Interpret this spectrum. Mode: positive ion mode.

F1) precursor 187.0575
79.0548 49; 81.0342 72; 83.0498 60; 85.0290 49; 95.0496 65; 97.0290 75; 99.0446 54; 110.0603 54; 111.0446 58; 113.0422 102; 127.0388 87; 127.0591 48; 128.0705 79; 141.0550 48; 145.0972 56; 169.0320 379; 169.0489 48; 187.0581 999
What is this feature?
Best ion formula, uncertain: C6H12NaO5+. A better scan would help confirm this. Eluted at 0.9 min.

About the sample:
Source given for the study: environmental samples
Acquired on: Q Exactive
Preparation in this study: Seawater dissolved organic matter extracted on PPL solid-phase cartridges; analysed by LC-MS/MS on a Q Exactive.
Setting: coastal survey (SMART)
Extract: PPL solid phase extraction
Material: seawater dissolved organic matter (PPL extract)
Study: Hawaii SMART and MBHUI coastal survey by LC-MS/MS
Keywords: DOM, Hawaii, Non-targeted LC-MS/MS
